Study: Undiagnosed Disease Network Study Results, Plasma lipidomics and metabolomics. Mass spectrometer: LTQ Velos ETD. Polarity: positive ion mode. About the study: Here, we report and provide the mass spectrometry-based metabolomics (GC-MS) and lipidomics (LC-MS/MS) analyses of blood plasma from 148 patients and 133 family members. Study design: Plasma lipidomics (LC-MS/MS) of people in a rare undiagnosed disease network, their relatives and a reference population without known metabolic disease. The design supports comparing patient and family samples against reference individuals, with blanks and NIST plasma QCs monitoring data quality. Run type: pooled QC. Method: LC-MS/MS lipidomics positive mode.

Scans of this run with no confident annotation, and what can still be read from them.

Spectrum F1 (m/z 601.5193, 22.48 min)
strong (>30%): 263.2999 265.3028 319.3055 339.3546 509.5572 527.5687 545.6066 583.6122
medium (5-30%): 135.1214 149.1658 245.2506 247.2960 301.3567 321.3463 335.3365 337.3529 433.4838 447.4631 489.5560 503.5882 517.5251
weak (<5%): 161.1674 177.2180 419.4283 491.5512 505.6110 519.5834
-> Best ion formula, uncertain: C39H69O4+.

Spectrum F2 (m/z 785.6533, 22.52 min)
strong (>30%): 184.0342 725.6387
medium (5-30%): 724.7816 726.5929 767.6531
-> Best ion formula, uncertain: C45H90N2O6P+. This scan alone may not settle the call.

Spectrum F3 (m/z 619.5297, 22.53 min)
strong (>30%): 527.4838 [C36H63O2+] 545.4942 [C36H65O3+] 601.5206 [C39H69O4+] 619.5308 [C39H71O5+ (precursor)]
medium (5-30%): 95.0855 [C7H11+] 97.1011 [C7H13+] 109.1013 [C8H13+] 111.1170 [C8H15+] 121.1014 [C9H13+] 123.1171 [C9H15+] 133.1014 [C10H13+] 135.1172 [C10H15+] 137.1329 [C10H17+] 147.1172 [C11H15+] 149.1328 [C11H17+] 151.1485 [C11H19+] 161.1329 [C12H17+] 163.1485 [C12H19+] 175.1486 [C13H19+] 245.2270 [C18H29+] 263.2376 [C18H31O+] 337.2745 [C21H37O3+] 339.2900 [C21H39O3+] 509.4721 [C36H61O+]
weak (<5%): 107.0856 [C8H11+] 119.0858 [C9H11+] 145.1016 [C11H13+] 165.1642 [C12H21+] 177.1641 [C13H21+] 189.1642 [C14H21+] 191.1798 [C14H23+] 265.2532 [C18H33O+] 277.2531 [C19H33O+] 291.2688 [C20H35O+] 305.2846 [C21H37O+] 583.5101 [C39H67O3+]
-> C39H71O5+; most likely C39H70O5 as [M+H]+. No structure assigned. Confidence 0.85.

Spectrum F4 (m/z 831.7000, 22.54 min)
strong (>30%): 184.0736 [C5H15NO4P+]
-> Best ion formula, uncertain: C47H96N2O7P+. Confidence 0.60.

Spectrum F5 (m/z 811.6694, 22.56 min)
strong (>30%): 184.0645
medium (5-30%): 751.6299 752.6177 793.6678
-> Likely the lipid SM 42:3;O2 (C47H91N2O6P, [M+H]+). This scan alone may not settle the call. Confidence 0.75.

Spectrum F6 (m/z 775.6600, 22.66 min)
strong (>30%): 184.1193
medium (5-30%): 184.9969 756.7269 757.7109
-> Best ion formula, uncertain: C44H90N2O6P+. What was isolated is the M+2 isotope of that ion.

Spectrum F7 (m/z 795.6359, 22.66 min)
strong (>30%): 612.5708 613.5748 736.5644 [C41H80NNaO6P+]
medium (5-30%): 146.9824 [C2H5NaO4P+] 737.5678
-> C44H89N2NaO6P+; most likely C44H89N2O6P as [M+Na]+. No structure assigned. Class: Sphingolipids. Confidence 0.78.

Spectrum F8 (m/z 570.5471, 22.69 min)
strong (>30%): 570.5484 [C35H72NO4+ (precursor)]
medium (5-30%): 95.0855 [C7H11+] 97.1014 [C7H13+] 109.1013 [C8H13+] 121.1014 [C9H13+] 123.1171 [C9H15+] 135.1171 [C10H15+] 149.1328 [C11H17+] 225.2220 [C15H29O+] 254.2867 272.2970
weak (<5%): 93.0698 [C7H9+] 96.0919 98.1037 103.1389 107.0857 [C8H11+] 110.1077 111.0806 [C7H11O+] 111.1174 [C8H15+] 125.1331 [C9H17+] 136.1238 137.1329 [C10H17+] 139.1122 [C9H15O+] 144.1769 151.1486 [C11H19+] 153.1279 [C10H17O+] 158.1922 163.1484 [C12H19+] 172.2081 207.2112 [C15H27+] 271.2903 299.2587 [C18H35O3+]
-> Best ion formula, uncertain: C35H72NO4+. This scan alone may not settle the call. Confidence 0.77.

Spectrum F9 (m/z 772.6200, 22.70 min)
strong (>30%): 184.0399 [C11H6NO2+]
medium (5-30%): 504.3785 631.6277 712.5839
weak (<5%): 713.5980
-> C44H87NO7P+; most likely C44H86NO7P as [M+H]+. No structure assigned. Class: Glycerophospholipids. This scan alone may not settle the call. Confidence 0.78.

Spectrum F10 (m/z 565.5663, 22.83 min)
strong (>30%): 282.2797 [C18H36NO+] 299.3063 [C18H39N2O+] 310.3111 [C20H40NO+] 327.3376 [C20H43N2O+]
medium (5-30%): 281.2958 [C18H37N2+] 309.3271 [C20H41N2+]
weak (<5%): 565.5680 [C36H73N2O2+ (precursor)]
-> [M+H]+ of C36H72N2O2; probably N-[2-(hexadecanoylamino)ethyl]octadecanamide, CCCCCCCCCCCCCCCCCC(=O)NCCNC(=O)CCCCCCCCCCCCCCC or a near isomer. Class: Fatty Acyls. Confidence 0.73.
Structure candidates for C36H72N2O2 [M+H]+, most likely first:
- N-[2-(hexadecanoylamino)ethyl]octadecanamide, CCCCCCCCCCCCCCCCCC(=O)NCCNC(=O)CCCCCCCCCCCCCCC, p=0.73
- something else, p=0.27

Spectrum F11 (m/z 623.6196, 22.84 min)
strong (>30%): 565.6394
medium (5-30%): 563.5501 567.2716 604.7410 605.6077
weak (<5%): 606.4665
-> Likely inorganic or metal-containing ion. This scan alone may not settle the call. Confidence 0.78.

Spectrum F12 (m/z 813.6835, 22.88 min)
strong (>30%): 184.0838 [C8H12N2O3+•] 689.6931 [C45H89N2O2+]
medium (5-30%): 667.6841 753.6447 754.6252 783.4952 795.8141
-> Tentatively the lipid SM 42:1;O3 (C47H95N2O7P, [M+H-H2O]+). Confidence 0.60.

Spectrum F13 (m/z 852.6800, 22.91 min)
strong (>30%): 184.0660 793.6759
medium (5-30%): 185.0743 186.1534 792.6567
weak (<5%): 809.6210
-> Best ion formula, uncertain: C50H93NO7P+. What was isolated is the M+2 isotope of that ion.

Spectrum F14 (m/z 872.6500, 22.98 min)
strong (>30%): 689.5850 813.5790 [C47H83NaO7P+]
medium (5-30%): 146.9822 [C2H5NaO4P+] 667.6038 872.6522 [C50H92NNaO7P+ (precursor)]
-> C50H92NNaO7P+; most likely C50H92NO7P as [M+Na]+. No structure assigned. Class: Glycerophospholipids. Confidence 0.97.

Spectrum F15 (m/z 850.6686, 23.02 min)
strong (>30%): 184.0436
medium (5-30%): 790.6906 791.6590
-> Best ion formula, uncertain: C50H93NO7P+. Class: Glycerophospholipids. This scan alone may not settle the call. Confidence 0.84.

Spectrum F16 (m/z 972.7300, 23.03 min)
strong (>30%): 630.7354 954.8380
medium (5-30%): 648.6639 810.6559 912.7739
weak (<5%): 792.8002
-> Best ion formula, uncertain: C54H102NO13+. This scan alone may not settle the call.
